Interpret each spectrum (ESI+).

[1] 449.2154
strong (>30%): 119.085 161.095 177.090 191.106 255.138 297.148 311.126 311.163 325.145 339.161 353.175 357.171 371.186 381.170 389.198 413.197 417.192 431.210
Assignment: Best ion formula, uncertain: C24H33O8+. Observed at 8.2 min.

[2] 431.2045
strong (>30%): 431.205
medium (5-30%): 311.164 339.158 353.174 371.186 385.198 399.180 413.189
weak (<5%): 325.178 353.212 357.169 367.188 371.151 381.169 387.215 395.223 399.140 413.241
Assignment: The ion is C24H31O7+. This scan alone may not settle the call. Observed at 8.2 min.

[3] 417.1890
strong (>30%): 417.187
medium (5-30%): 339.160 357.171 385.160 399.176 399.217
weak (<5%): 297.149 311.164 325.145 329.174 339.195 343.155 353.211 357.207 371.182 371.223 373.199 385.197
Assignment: Precursor loses CO2 to 373.199, CH2O2 to 371.182. No confident formula. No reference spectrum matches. Observed at 8.2 min.

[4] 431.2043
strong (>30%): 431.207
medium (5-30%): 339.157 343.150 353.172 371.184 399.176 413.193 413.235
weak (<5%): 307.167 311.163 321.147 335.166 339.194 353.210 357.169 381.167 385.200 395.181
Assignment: The ion is C24H31O7+. This scan alone may not settle the call. Observed at 8.3 min.
Assigned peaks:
m/z 431.207 precursor
m/z 385.200 C23H29O5+ (loss of CH2O2)
m/z 381.167 C23H25O5+ (loss of CH6O2)
m/z 371.184 C22H27O5+ (loss of C2H4O2)
m/z 357.169 C21H25O5+ (loss of C3H6O2)
m/z 353.210 C23H29O3+ (loss of CH2O4)
m/z 353.172 C22H25O4+ (loss of C2H6O3)
m/z 339.194 C22H27O3+ (loss of C2H4O4)
m/z 339.157 C21H23O4+ (loss of C3H8O3)
m/z 321.147 C21H21O3+
m/z 311.163 C20H23O3+
m/z 307.167 C21H23O2+

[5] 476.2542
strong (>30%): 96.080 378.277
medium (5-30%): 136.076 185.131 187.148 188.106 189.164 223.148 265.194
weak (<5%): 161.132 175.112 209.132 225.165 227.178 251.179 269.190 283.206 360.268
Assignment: Precursor loses H3PO4 to 378.277. Small ions: 96.080 C6H10N+. No confident formula. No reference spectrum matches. Observed at 8.5 min.

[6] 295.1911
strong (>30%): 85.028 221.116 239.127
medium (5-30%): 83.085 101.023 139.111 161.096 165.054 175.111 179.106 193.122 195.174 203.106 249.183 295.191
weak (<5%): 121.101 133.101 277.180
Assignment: Small ions: 139.111 C9H15O+, 101.023 C4H5O3+, 85.028 C4H5O2+, 83.085 C6H11+. No confident formula. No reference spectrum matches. Observed at 8.6 min.

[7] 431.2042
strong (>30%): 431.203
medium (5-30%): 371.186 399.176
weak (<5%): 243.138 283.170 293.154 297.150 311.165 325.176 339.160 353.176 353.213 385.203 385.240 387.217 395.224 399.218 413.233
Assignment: Best ion formula, uncertain: C24H31O7+. This scan alone may not settle the call. Observed at 8.7 min.

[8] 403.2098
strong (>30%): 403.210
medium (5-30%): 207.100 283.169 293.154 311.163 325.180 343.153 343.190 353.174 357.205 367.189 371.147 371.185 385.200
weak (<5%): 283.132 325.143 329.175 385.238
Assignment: Best ion formula, uncertain: C23H31O6+. This scan alone may not settle the call. Observed at 8.8 min.
Assigned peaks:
m/z 403.210 precursor
m/z 385.200 C23H29O5+ (loss of H2O)
m/z 367.189 C23H27O4+ (loss of 2 H2O)
m/z 357.205 C22H29O4+ (loss of CH2O2)
m/z 353.174 C22H25O4+ (loss of CH6O2)
m/z 343.190 C21H27O4+ (loss of C2H4O2)
m/z 343.153 C20H23O5+ (loss of C3H8O)
m/z 325.143 C20H21O4+ (loss of C3H10O2)
m/z 311.163 C20H23O3+ (loss of C3H8O3)
m/z 283.169 C19H23O2+
m/z 283.132 C18H19O3+
m/z 207.100 C12H15O3+

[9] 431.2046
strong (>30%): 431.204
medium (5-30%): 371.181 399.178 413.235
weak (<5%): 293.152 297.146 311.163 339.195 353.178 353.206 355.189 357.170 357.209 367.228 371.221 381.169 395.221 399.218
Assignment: Best ion formula, uncertain: C24H31O7+. This scan alone may not settle the call. Observed at 8.8 min.

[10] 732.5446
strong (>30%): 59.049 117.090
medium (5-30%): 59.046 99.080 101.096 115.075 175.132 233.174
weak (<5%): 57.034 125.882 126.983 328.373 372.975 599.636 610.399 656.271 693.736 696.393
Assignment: [M+NH4]+ of C36H74O13, probably PPG (12), CC(O)COC(C)COC(C)COC(C)COC(C)COC(C)COC(C)COC(C)COC(C)COC(C)COC(C)COC(C)CO. Class: Organooxygen compounds. Observed at 8.9 min.
Possible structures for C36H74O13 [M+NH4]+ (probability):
PPG (12), CC(O)COC(C)COC(C)COC(C)COC(C)COC(C)COC(C)COC(C)COC(C)COC(C)COC(C)COC(C)CO (87%)
none of these (13%)
Assigned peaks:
m/z 233.174 C12H25O4+
m/z 175.132 C9H19O3+
m/z 117.090 C6H13O2+
m/z 115.075 C6H11O2+
m/z 101.096 C6H13O+
m/z 99.080 C6H11O+
m/z 59.049 C3H7O+
m/z 57.034 C3H5O+

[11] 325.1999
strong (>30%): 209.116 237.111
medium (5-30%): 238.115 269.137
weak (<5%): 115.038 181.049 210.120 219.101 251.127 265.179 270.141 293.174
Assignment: C18H29O5+; most likely C18H28O5 as [M+H]+. No structure assigned. Observed at 9.1 min.
Assigned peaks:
m/z 269.137 C14H21O5+ (loss of C4H8)
m/z 237.111 C13H17O4+ (loss of C5H12O)
m/z 209.116 C12H17O3+

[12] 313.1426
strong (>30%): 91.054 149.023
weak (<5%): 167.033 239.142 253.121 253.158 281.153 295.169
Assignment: [M+H]+ of C19H20O4; probably Benzyl butyl phthalate, CCCCOC(=O)c1ccccc1C(=O)OCc1ccccc1 or a near isomer. Class: Benzene and substituted derivatives. Observed at 9.7 min.
Possible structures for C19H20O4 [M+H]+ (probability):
Benzyl butyl phthalate, CCCCOC(=O)c1ccccc1C(=O)OCc1ccccc1 (81%)
none of these (19%)
Assigned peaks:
m/z 149.023 C8H5O3+
m/z 91.054 C7H7+

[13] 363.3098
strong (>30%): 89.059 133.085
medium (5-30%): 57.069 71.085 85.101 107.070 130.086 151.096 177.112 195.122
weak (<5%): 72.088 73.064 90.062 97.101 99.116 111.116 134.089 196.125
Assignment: Tentatively 3,6,9,12-Tetraoxatetracosan-1-ol, CCCCCCCCCCCCOCCOCCOCCOCCO or a related isomer (C20H42O5, [M+H]+). Class: Organooxygen compounds. Observed at 10.3 min.
Possible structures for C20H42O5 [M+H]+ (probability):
3,6,9,12-Tetraoxatetracosan-1-ol, CCCCCCCCCCCCOCCOCCOCCOCCO (65%)
none of these (35%)
Assigned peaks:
m/z 195.122 C8H19O5+
m/z 151.096 C6H15O4+
m/z 107.070 C4H11O3+
m/z 85.101 C6H13+
m/z 71.085 C5H11+
m/z 57.069 C4H9+

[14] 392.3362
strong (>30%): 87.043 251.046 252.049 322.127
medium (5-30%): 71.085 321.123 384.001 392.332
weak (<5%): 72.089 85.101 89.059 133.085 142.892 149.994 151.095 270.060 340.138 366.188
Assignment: The ion is C21H46NO5+. This scan alone may not settle the call. Much of the strong signal is not assigned to this ion. Observed at 10.8 min.

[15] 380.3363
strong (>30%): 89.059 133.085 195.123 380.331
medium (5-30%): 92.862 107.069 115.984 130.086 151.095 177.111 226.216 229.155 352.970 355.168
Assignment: [M+NH4]+ of C20H42O5; probably 3,6,9,12-Tetraoxatetracosan-1-ol, CCCCCCCCCCCCOCCOCCOCCOCCO or a near isomer. Class: Organooxygen compounds. This scan alone may not settle the call. Observed at 11.0 min.
Possible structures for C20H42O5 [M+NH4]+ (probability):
3,6,9,12-Tetraoxatetracosan-1-ol, CCCCCCCCCCCCOCCOCCOCCOCCO (75%)
2-[2-[2-[2-(5-methylundecoxy)ethoxy]ethoxy]ethoxy]ethanol, CCCCCCC(C)CCCCOCCOCCOCCOCCO (4%)
none of these (21%)
Assigned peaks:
m/z 107.069 C4H11O3+

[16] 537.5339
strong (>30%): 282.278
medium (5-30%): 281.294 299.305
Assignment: [M+H]+ of C34H68N2O2; probably N-[2-(hexadecanoylamino)ethyl]hexadecanamide, CCCCCCCCCCCCCCCC(=O)NCCNC(=O)CCCCCCCCCCCCCCC or a near isomer. Class: Fatty Acyls. Observed at 11.3 min.
Possible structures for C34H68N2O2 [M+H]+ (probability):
N-[2-(hexadecanoylamino)ethyl]hexadecanamide, CCCCCCCCCCCCCCCC(=O)NCCNC(=O)CCCCCCCCCCCCCCC (73%)
2-hexyl-N-[2-(2-hexyldecanoylamino)ethyl]decanamide, CCCCCCCCC(CCCCCC)C(=O)NCCNC(=O)C(CCCCCC)CCCCCCCC (4%)
none of these (23%)
Assigned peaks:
m/z 299.305 C18H39N2O+
m/z 282.278 C18H36NO+
m/z 281.294 C18H37N2+

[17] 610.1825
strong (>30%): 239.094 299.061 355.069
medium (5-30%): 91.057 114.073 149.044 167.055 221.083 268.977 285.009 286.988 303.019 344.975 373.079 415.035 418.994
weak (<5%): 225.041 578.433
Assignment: Likely siloxane background ion. Observed at 11.6 min.

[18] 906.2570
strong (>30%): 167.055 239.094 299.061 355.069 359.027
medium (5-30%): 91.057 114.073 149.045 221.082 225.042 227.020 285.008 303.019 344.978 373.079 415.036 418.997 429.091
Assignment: Likely siloxane background ion. Observed at 11.8 min.

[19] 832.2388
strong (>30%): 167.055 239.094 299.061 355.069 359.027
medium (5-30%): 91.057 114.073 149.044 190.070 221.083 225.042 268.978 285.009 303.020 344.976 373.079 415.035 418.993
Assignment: Likely siloxane background ion. Observed at 11.8 min.

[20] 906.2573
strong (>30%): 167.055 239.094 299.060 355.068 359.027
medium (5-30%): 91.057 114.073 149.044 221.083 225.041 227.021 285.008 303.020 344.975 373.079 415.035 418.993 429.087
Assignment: Likely siloxane background ion. Observed at 11.9 min.

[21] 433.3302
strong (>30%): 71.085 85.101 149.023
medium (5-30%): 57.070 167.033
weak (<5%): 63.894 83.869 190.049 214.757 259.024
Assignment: C27H45O4+; most likely C27H44O4 as [M+H]+. No structure assigned. Class: Benzene and substituted derivatives. Observed at 12.0 min.
Possible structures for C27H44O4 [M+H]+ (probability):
CC(C)CCCCCCCOC(=O)c1ccccc1C(=O)OCCCCCCC(C)C (14%)
2-O-decyl 1-O-nonyl benzene-1,2-dicarboxylate, CCCCCCCCCCOC(=O)c1ccccc1C(=O)OCCCCCCCCC (9%)
none of these (77%)
Assigned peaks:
m/z 167.033 C8H7O4+
m/z 149.023 C8H5O3+
m/z 85.101 C6H13+
m/z 71.085 C5H11+
m/z 57.070 C4H9+

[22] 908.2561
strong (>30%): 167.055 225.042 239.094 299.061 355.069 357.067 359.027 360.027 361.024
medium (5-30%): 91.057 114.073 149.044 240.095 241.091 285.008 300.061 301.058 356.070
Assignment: Likely siloxane background ion. Observed at 12.0 min.

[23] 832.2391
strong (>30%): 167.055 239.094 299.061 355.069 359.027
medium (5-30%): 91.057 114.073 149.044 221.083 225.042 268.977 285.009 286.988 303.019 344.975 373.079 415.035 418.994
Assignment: Likely siloxane background ion. Observed at 12.0 min.

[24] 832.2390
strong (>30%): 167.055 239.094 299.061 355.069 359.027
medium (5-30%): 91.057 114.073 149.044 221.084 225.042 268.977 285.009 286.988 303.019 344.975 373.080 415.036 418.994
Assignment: Likely siloxane background ion. Observed at 12.1 min.

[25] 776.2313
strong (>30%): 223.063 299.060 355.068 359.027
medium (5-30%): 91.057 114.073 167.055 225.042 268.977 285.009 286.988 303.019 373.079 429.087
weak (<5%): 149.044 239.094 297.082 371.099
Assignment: Likely siloxane background ion. Observed at 12.1 min.

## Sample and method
Source given for the study: environmental samples
MS platform: Q Exactive
Setting: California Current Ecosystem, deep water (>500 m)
Material: deep seawater dissolved organic matter
Data set: Refractory Dissolved Organic Matter Project - Lab
Tags: dissolved organic matter
Repository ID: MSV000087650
